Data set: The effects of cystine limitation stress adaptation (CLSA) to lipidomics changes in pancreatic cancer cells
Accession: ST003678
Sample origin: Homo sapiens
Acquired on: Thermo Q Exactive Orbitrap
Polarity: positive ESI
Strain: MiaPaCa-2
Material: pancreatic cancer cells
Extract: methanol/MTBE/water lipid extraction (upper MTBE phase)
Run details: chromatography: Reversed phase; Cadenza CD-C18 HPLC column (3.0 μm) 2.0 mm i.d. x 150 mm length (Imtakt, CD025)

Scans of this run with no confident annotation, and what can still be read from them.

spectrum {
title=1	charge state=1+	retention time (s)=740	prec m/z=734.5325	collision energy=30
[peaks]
184.073 ... 100% "C5H15NO4P+"
102.128 ... 16% "C6H16N+"
86.097 ... 6% "C5H12N+"
74.097 ... 3%
60.082 ... 5% "C3H10N+"
}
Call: A weak lead: PS O-33:1, C39H76NO9P, [M+H]+. Confidence 0.60.

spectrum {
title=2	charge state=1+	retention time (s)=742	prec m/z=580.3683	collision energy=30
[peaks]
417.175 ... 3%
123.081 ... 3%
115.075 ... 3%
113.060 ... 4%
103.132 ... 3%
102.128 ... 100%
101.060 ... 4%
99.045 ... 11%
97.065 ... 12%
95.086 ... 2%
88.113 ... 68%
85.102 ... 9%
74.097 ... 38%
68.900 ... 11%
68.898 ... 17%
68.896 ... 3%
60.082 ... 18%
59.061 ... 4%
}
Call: Formula candidates: C28H54NO11+ (68% of fragment height). If C28H54NO11+: assigned ions: 99.045 C5H7O2+, 97.065 C6H9O+, 85.102 C6H13+.

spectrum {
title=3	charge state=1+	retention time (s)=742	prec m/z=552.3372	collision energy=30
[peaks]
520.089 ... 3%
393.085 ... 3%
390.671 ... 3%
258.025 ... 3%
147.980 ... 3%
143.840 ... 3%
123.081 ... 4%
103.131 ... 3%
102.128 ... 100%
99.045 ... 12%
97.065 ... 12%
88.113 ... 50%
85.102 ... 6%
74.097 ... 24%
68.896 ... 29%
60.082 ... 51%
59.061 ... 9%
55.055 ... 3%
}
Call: By mass alone: 102.128 C6H16N+, 99.045 C5H7O2+, 97.065 C6H9O+, 88.113 C5H14N+, 85.102 C6H13+, 74.097 C4H12N+.

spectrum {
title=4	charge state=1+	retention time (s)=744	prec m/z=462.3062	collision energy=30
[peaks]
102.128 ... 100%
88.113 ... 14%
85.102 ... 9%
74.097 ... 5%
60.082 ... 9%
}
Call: By mass alone: 102.128 C6H16N+, 88.113 C5H14N+, 85.102 C6H13+, 74.097 C4H12N+. Formula candidates: C23H44NO8+ (84% of fragment height).

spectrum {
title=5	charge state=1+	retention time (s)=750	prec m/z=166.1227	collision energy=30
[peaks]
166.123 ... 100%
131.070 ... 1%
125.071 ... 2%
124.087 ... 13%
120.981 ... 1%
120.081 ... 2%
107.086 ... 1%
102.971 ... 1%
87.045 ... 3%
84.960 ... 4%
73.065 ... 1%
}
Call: Tentative composition C10H16NO+. The call may need more than this one scan.

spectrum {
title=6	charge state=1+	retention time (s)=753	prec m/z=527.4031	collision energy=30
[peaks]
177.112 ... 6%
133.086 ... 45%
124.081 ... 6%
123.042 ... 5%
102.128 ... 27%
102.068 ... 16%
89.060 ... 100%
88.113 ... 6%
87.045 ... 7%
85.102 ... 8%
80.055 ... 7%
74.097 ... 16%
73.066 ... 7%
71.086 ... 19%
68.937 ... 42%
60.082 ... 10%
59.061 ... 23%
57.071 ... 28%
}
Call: By mass alone: 133.086 C6H13O3+, 102.128 C6H16N+, 89.060 C4H9O2+, 88.113 C5H14N+, 87.045 C4H7O2+, 85.102 C6H13+, 74.097 C4H12N+, 73.066 C4H9O+, 71.086 C5H11+, 59.061 C2H7N2+. Possible markers: 133.086 (polyethylene glycol unit), 89.060 (polyethylene glycol unit).

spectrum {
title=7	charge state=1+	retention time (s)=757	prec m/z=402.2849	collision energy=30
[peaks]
102.128 ... 100% "C6H16N+"
88.113 ... 15% "C5H14N+"
85.102 ... 8% "C6H13+"
74.097 ... 10% "C4H12N+"
60.082 ... 9% "C3H10N+"
}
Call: Tentative composition C21H40NO6+. Confidence 0.72.

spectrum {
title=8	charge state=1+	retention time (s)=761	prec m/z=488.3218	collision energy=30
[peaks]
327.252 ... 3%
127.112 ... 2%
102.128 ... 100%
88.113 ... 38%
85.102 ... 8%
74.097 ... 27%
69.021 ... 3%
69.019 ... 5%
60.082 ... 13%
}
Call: By mass alone: 102.128 C6H16N+, 88.113 C5H14N+, 85.102 C6H13+, 74.097 C4H12N+. Formula candidates: C25H46NO8+ (84% of fragment height).

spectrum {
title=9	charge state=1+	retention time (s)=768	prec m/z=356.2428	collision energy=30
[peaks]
102.128 ... 100% "C6H16N+"
99.045 ... 3%
88.113 ... 41% "C5H14N+"
85.102 ... 6% "C6H13+"
74.097 ... 25% "C4H12N+"
69.975 ... 3%
60.082 ... 20% "C3H10N+"
57.071 ... 2%
}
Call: Tentative composition C19H34NO5+. Confidence 0.87.
Structure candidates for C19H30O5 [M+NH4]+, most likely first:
Dodecyl gallate, CCCCCCCCCCCCOC(=O)c1cc(O)c(O)c(O)c1: 0.18
not listed: 0.82

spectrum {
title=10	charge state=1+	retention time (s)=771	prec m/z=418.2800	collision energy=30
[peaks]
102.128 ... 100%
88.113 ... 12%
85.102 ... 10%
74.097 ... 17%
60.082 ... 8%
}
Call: Formula candidates: C21H40NO7+ (84% of fragment height). If C21H40NO7+: assigned ions: 102.128 C6H16N+, 88.113 C5H14N+, 85.102 C6H13+, 74.097 C4H12N+, 60.082 C3H10N+.

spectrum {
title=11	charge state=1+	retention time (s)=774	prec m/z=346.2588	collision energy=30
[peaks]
123.081 ... 3%
113.060 ... 5% "C6H9O2+"
102.128 ... 100% "C6H16N+"
101.060 ... 3%
99.044 ... 4%
98.985 ... 3%
97.065 ... 5% "C6H9O+"
88.113 ... 19% "C5H14N+"
85.102 ... 8% "C6H13+"
74.097 ... 50% "C4H12N+"
60.082 ... 28% "C3H10N+"
}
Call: Tentative composition C18H36NO5+. Confidence 0.80.

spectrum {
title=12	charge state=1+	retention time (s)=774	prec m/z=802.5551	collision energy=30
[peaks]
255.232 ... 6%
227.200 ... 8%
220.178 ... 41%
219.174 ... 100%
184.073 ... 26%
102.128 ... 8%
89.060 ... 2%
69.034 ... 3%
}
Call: Tentatively Irganox 3114, CC(C)(C)c1cc(Cn2c(=O)n(Cc3cc(C(C)(C)C)c(O)c(C(C)(C)C)c3)c(=O)n(Cc3cc(C(C)(C)C)c(O)c(C(C)(C)C)c3)c2=O)cc(C(C)(C)C)c1O (C48H69N3O6, [M+NH4]+). What was isolated is the M+1 isotope of that ion. Confidence 0.67.

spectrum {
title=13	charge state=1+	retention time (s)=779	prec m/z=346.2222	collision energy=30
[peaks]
123.081 ... 2%
113.060 ... 5% "C6H9O2+"
102.128 ... 100%
101.060 ... 3%
99.045 ... 4%
97.065 ... 4% "C6H9O+"
88.113 ... 18%
85.102 ... 9% "C6H13+"
74.097 ... 51%
60.082 ... 28%
}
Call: Tentative composition C17H32NO6+. Confidence 0.89. The spectrum may be mixed.

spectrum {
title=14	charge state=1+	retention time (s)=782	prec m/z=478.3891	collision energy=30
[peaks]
184.074 ... 3%
125.000 ... 3%
123.081 ... 3%
115.076 ... 2%
113.060 ... 3%
102.128 ... 89%
101.060 ... 3%
99.045 ... 7% "C5H7O2+"
97.065 ... 6% "C6H9O+"
88.113 ... 80%
86.097 ... 3%
85.102 ... 12% "C6H13+"
74.097 ... 22%
71.086 ... 5% "C5H11+"
60.082 ... 100%
59.061 ... 8%
}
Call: Tentative composition C29H52NO4+. Class: Steroids and steroid derivatives. Confidence 0.84. The spectrum may be mixed.

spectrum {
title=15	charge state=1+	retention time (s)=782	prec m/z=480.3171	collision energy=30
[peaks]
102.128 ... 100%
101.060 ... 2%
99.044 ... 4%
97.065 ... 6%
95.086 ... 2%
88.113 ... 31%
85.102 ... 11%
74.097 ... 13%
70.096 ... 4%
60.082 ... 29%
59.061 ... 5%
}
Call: Formula candidates: C23H46NO9+ (67% of fragment height). If C23H46NO9+: fragments: 99.044 C5H7O2+, 97.065 C6H9O+, 85.102 C6H13+.

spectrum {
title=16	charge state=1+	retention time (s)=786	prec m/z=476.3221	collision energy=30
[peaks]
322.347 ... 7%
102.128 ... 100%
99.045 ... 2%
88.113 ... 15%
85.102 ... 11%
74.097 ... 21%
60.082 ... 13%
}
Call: By mass alone: 102.128 C6H16N+, 88.113 C5H14N+, 85.102 C6H13+, 74.097 C4H12N+. Formula candidates: C24H46NO8+ (83% of fragment height).

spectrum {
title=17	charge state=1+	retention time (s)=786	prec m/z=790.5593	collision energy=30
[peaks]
184.073 ... 100% "C5H15NO4P+"
102.128 ... 2%
86.097 ... 4% "C5H12N+"
}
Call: Probably PC 34:2;O2, C42H80NO10P, as [M+H]+. Confidence 0.81.

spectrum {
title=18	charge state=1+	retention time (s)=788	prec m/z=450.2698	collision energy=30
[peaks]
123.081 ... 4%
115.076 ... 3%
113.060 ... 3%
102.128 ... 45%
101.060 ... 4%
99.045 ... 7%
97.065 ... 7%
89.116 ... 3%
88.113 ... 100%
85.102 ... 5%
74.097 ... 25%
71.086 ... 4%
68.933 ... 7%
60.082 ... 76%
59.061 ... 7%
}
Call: By mass alone: 102.128 C6H16N+, 99.045 C5H7O2+, 97.065 C6H9O+, 88.113 C5H14N+, 74.097 C4H12N+. The spectrum may be mixed.

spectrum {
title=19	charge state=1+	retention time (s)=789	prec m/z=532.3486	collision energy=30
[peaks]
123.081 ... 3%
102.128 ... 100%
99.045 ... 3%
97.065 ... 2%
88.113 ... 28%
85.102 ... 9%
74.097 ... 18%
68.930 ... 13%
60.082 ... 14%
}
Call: By mass alone: 102.128 C6H16N+, 88.113 C5H14N+, 85.102 C6H13+, 74.097 C4H12N+. Formula candidates: C27H50NO9+ (67% of fragment height).

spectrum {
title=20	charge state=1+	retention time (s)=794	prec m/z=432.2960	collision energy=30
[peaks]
102.128 ... 100%
99.045 ... 2%
97.065 ... 3%
88.113 ... 75%
85.102 ... 8% "C6H13+"
74.097 ... 26%
71.086 ... 3%
60.082 ... 13%
}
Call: Tentative composition C22H42NO7+. Confidence 0.50.

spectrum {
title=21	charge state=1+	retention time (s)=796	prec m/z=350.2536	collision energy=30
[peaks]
113.060 ... 3%
102.128 ... 100%
101.060 ... 2%
99.045 ... 3%
97.065 ... 5% "C6H9O+"
88.113 ... 16%
85.102 ... 10% "C6H13+"
74.097 ... 11%
60.082 ... 12%
}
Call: Tentative composition C17H36NO6+. Confidence 0.73.

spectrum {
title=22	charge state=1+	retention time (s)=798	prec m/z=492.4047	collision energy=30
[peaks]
102.128 ... 100%
99.045 ... 2%
88.113 ... 10%
85.102 ... 11% "C6H13+"
74.097 ... 38%
60.082 ... 27%
57.071 ... 2%
}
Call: Tentative composition C30H54NO4+. Confidence 0.74. The spectrum may be mixed.

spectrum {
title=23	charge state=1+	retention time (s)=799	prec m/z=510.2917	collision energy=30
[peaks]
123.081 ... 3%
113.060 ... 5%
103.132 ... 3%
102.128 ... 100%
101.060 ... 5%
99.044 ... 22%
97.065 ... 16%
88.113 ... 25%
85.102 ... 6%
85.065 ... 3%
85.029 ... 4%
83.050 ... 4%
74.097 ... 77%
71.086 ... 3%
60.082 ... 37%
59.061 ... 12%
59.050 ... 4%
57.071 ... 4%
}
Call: By mass alone: 102.128 C6H16N+, 99.044 C5H7O2+, 97.065 C6H9O+, 88.113 C5H14N+, 85.102 C6H13+, 74.097 C4H12N+.

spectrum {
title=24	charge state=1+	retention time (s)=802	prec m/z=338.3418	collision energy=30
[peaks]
338.341 ... 82% "C22H44NO+ (precursor)"
321.315 ... 34% "C22H41O+ loss of NH3"
149.133 ... 37% "C11H17+"
135.117 ... 43% "C10H15+"
114.092 ... 41% "C6H12NO+"
111.117 ... 54% "C8H15+"
109.102 ... 43% "C8H13+"
100.076 ... 33% "C5H10NO+"
97.102 ... 92% "C7H13+"
97.065 ... 44% "C6H9O+"
95.086 ... 44% "C7H11+"
85.102 ... 38% "C6H13+"
83.086 ... 100% "C6H11+"
81.071 ... 50% "C6H9+"
71.086 ... 46% "C5H11+"
69.071 ... 77% "C5H9+"
60.082 ... 54% "C3H10N+"
57.071 ... 60% "C4H9+"
}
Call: Ion C22H44NO+, likely [M+H]+ of C22H43NO; structure open. Class: Fatty Acyls. Confidence 0.93. The spectrum may be mixed.

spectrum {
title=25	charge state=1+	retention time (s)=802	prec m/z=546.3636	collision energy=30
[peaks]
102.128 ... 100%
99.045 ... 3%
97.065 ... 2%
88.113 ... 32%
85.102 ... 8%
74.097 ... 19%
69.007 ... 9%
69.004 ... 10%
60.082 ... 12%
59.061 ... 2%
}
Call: By mass alone: 102.128 C6H16N+, 88.113 C5H14N+, 85.102 C6H13+, 74.097 C4H12N+. Formula candidates: C28H52NO9+ (64% of fragment height).
